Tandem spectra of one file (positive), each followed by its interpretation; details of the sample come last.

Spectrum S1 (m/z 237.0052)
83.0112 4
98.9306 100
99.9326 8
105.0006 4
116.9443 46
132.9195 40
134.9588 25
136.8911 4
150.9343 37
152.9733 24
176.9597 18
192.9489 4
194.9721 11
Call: Likely inorganic or metal-containing ion. It comes off at 1.6 min.

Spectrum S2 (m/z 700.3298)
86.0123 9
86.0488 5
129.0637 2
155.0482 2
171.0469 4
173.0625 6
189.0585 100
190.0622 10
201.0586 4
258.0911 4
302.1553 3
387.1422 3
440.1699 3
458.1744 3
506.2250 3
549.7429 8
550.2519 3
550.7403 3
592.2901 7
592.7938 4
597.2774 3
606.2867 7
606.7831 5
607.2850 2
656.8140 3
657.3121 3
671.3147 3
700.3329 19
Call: Not annotated. It comes off at 2.3 min.

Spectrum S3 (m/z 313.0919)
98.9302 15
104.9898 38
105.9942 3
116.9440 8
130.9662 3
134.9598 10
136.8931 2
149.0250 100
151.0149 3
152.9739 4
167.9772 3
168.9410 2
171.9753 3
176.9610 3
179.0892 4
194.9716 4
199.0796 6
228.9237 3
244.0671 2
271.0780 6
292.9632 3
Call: Tentative composition C14H17O8+. Another ion of the same compound would help confirm this. Some main peaks are unassigned, so the spectrum may be mixed. It comes off at 1.9 min.

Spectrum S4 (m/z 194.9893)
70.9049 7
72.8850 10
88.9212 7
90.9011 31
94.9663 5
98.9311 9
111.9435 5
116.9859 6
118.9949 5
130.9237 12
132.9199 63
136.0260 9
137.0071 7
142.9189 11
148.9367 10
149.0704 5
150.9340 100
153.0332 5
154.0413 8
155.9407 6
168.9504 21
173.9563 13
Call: Likely inorganic or metal-containing ion. It comes off at 2.4 min.

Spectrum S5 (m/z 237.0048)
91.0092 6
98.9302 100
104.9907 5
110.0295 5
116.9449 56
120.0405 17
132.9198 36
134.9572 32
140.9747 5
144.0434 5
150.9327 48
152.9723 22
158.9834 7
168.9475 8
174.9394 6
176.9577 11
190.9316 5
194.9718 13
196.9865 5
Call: Likely inorganic or metal-containing ion. It comes off at 1.6 min.

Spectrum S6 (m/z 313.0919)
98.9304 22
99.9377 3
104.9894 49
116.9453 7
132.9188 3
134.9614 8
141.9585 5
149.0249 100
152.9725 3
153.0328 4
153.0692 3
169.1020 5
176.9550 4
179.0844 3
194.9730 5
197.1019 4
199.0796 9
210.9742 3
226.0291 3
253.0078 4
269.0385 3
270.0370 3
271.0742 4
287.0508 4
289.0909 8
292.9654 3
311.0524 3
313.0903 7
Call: Tentative composition C14H17O8+. Another ion of the same compound would help confirm this. Some main peaks are unassigned, so the spectrum may be mixed. It comes off at 1.9 min.

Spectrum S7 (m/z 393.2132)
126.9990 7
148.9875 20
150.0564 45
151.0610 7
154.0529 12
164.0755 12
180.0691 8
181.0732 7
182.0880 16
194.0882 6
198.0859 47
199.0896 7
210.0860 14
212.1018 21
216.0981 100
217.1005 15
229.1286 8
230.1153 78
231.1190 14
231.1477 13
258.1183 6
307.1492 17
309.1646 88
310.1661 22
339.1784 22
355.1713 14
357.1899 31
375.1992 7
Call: Neutral losses: 2 H2O to 357.1899, 3 H2O to 339.1784. It comes off at 1.5 min.

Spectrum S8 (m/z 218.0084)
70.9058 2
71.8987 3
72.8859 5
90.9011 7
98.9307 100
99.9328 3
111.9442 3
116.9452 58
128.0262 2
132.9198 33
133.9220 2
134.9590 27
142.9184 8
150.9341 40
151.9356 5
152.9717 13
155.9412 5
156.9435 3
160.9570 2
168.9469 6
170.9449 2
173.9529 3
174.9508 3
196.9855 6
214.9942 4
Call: Likely inorganic or metal-containing ion. It comes off at 2.0 min.

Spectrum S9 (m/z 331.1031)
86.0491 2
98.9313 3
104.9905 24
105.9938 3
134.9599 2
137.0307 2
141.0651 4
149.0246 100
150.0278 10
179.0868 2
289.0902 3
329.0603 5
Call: Tentatively O=C(O)c1ccccc1C(=O)OCC(O)C(O)C(O)C(O)CO (C14H18O9, [M+H]+). It comes off at 1.8 min.
Annotated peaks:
- 149.0246 C8H5O3+
Chance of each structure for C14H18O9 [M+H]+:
- O=C(O)c1ccccc1C(=O)OCC(O)C(O)C(O)C(O)CO, p=0.67
- not listed, p=0.33

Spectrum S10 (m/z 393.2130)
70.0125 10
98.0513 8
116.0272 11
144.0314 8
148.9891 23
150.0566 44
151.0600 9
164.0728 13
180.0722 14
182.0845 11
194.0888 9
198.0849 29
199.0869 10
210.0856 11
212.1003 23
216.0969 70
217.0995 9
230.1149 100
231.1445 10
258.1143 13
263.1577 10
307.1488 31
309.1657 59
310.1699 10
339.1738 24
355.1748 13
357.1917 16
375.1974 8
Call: Neutral losses: 2 H2O to 357.1917. It comes off at 1.6 min.

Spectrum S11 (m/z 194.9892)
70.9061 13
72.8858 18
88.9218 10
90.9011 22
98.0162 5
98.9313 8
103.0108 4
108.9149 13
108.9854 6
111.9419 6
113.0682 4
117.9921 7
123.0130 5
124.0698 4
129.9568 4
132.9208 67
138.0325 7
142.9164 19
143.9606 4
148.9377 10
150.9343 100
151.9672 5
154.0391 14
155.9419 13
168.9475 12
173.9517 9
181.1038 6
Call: Likely inorganic or metal-containing ion. It comes off at 2.3 min.

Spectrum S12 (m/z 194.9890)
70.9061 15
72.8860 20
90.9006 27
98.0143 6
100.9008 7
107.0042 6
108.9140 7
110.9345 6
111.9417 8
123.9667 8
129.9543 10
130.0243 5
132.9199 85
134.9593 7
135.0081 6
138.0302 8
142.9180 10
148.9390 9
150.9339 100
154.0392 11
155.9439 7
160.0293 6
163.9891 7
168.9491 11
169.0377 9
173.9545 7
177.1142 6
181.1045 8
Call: Likely inorganic or metal-containing ion. It comes off at 2.3 min.

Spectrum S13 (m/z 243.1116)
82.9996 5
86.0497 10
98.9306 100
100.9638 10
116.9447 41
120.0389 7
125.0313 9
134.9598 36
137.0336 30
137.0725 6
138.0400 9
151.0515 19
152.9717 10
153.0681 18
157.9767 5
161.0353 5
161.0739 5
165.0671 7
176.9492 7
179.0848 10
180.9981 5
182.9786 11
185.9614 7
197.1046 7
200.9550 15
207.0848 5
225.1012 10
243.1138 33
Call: Ion C14H15N2O2+, likely [M+H]+ of C14H14N2O2; structure open. Some main peaks are unassigned, so the spectrum may be mixed. It comes off at 1.5 min.

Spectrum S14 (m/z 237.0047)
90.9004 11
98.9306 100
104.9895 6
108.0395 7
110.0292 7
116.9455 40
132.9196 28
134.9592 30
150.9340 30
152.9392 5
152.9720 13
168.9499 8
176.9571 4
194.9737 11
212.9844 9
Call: Likely inorganic or metal-containing ion. It comes off at 2.0 min.

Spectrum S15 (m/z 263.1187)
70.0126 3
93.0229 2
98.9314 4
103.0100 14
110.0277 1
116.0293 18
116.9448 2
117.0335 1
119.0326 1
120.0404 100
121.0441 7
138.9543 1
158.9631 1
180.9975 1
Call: Candidate ion formulas, none certain: C9H19N4O3S+, score 0.30. It comes off at 2.3 min.

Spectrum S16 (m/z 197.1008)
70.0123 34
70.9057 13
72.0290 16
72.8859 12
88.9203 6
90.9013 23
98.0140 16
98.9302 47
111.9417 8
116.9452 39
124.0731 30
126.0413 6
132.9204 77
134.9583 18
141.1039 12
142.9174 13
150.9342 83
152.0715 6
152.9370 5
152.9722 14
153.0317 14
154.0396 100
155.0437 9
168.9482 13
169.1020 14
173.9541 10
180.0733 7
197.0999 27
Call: No annotation. It comes off at 2.1 min.

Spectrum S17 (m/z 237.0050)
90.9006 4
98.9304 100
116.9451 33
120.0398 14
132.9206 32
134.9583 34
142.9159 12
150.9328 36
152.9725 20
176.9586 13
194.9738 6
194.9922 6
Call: Likely inorganic or metal-containing ion. It comes off at 1.6 min.

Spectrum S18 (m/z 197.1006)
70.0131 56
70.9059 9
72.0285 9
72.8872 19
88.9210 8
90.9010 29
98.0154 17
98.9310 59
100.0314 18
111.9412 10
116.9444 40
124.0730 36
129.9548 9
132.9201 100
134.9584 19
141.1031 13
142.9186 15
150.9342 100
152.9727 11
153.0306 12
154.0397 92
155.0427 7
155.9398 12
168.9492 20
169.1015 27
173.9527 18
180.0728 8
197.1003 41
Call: Unassigned. It comes off at 2.1 min.

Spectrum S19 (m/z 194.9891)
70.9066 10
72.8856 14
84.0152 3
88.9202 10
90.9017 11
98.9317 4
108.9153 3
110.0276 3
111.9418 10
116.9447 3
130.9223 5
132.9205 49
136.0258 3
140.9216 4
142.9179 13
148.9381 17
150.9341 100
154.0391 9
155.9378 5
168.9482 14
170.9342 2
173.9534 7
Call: Likely inorganic or metal-containing ion. It comes off at 1.5 min.

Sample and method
Organism: Xenorhabdus hominickii
MS platform: impact HD
Preparation in this study: Culture extracts by C18 SPE, resuspended in 80% methanol with amitriptyline standard; UltiMate 3000 UPLC, Kinetex C18 column (50x2.1 mm), Maxis Q-TOF, ESI positive, 5-100% acetonitrile gradient.
Run details: setting: growth temperature 30 C; extract: methanol; medium: DSMZ medium 830; strain: DSM 17903
Study: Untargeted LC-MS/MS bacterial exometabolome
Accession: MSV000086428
